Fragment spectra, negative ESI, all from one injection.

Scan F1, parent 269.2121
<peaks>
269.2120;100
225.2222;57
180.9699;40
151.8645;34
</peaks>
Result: Composition C16H29O3-; not identified further. The spectrum may be mixed. RT = 834 s Collision energy 30.

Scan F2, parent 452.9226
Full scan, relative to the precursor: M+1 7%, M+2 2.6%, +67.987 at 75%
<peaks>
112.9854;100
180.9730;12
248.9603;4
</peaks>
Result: Probably not a sample metabolite as such: salt cluster ion, C7H7O14Na6-. RT = 810 s Collision energy 30.

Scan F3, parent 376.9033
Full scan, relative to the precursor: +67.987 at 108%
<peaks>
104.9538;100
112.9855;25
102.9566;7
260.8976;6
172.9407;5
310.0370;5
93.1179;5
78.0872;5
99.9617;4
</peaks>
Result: Reads as inorganic or metal-containing ion. RT = 846 s Collision energy 30.

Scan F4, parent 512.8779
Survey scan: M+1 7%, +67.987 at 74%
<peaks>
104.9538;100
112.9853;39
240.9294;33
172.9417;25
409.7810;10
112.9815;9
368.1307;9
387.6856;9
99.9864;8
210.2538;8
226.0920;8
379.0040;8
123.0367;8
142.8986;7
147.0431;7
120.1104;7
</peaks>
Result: Reads as inorganic or metal-containing ion. RT = 842 s Collision energy 30.

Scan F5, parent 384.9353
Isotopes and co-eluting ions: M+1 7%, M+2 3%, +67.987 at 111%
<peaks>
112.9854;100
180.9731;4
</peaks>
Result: Probably not a sample metabolite as such: salt cluster ion, C6O6F9Na2-. RT = 808 s Collision energy 30.

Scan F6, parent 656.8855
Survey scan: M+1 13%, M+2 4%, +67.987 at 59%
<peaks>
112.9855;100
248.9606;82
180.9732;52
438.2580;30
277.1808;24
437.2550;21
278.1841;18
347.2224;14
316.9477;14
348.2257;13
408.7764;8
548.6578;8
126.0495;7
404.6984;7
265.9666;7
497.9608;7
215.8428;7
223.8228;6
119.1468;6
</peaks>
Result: Probably not a sample metabolite as such: salt cluster ion, C10H10O20Na9-. RT = 578 s Collision energy 30.

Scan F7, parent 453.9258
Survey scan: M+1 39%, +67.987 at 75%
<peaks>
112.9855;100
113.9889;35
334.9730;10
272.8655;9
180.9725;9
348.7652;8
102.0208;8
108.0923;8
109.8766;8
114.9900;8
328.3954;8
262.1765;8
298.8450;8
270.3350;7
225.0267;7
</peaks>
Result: Reads as inorganic or metal-containing ion. RT = 849 s Collision energy 30.

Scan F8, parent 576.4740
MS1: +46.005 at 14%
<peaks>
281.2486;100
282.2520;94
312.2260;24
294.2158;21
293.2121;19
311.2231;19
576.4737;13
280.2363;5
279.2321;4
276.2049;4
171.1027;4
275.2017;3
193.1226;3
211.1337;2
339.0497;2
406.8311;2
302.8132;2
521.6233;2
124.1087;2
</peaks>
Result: Tentative composition C36H63O5-. The selected precursor is its M+1 isotope peak. RT = 624 s Collision energy 30.

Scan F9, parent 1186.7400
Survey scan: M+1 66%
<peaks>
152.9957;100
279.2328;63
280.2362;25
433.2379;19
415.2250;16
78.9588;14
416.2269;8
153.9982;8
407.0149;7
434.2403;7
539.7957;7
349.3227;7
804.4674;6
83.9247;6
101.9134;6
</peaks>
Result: Tentative composition C63H111O16P2-. The selected precursor is its M+1 isotope peak. RT = 756 s Collision energy 30.

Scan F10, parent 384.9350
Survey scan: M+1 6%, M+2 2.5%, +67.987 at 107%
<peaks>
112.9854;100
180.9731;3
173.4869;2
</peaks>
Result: Probably not a sample metabolite as such: salt cluster ion, C6O6F9Na2-. RT = 850 s Collision energy 30.

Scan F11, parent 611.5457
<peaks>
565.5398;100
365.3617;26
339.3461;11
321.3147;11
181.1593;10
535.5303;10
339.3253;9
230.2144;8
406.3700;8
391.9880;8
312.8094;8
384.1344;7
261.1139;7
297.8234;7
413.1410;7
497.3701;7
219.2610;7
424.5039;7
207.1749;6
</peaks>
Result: Composition C37H72NO5-; not identified further. The selected precursor is its M+1 isotope peak. RT = 758 s Collision energy 30.

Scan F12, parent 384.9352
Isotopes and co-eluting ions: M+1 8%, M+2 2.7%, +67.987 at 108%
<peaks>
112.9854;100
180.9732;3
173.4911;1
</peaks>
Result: Probably not a sample metabolite as such: salt cluster ion, C6O6F9Na2-. RT = 843 s Collision energy 30.

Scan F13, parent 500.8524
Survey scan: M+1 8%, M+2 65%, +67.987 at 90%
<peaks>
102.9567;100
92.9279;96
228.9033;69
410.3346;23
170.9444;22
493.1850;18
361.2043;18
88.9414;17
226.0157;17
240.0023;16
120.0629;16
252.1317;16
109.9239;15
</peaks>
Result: Reads as inorganic or metal-containing ion. RT = 843 s Collision energy 30.

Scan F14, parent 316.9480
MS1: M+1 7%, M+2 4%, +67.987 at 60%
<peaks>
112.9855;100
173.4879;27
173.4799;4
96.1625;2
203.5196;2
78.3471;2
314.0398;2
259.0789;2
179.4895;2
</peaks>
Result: Reads as inorganic or metal-containing ion. This scan alone may not settle the call. RT = 764 s Collision energy 30.

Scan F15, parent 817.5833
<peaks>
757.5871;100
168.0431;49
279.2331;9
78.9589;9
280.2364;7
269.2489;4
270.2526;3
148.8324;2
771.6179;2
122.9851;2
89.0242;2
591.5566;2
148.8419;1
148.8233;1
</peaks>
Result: Composition C44H83NO10P-; not identified further. The selected precursor is its M+1 isotope peak. The spectrum may be mixed. RT = 720 s Collision energy 30.

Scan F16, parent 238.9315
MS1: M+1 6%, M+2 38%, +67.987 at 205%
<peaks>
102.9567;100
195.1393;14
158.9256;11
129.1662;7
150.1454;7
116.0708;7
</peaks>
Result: Reads as inorganic or metal-containing ion. RT = 825 s Collision energy 30.

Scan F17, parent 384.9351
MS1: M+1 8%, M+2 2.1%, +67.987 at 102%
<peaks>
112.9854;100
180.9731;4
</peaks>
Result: Probably not a sample metabolite as such: salt cluster ion, C6O6F9Na2-. RT = 835 s Collision energy 30.

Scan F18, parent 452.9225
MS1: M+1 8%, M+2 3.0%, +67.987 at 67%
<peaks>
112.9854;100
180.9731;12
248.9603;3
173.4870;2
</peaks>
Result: Probably not a sample metabolite as such: salt cluster ion, C7H7O14Na6-. RT = 849 s Collision energy 30.

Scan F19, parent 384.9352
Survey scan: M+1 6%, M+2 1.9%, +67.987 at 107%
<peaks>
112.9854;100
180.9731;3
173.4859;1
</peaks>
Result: Probably not a sample metabolite as such: salt cluster ion, C6O6F9Na2-. RT = 822 s Collision energy 30.

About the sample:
Organism: Helicoverpa armigera
Instrument: Thermo Fusion Tribrid Orbitrap
Study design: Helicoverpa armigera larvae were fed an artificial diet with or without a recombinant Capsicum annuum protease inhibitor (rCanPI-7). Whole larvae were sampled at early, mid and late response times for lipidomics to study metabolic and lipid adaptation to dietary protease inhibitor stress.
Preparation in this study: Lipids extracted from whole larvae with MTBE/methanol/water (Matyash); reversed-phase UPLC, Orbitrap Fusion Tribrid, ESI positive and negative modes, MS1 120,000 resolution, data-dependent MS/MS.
Material: whole larvae
Treatment: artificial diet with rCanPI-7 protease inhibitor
Medium: artificial diet
Method: negative mode
Time: mid response (12-24 h)
Dataset: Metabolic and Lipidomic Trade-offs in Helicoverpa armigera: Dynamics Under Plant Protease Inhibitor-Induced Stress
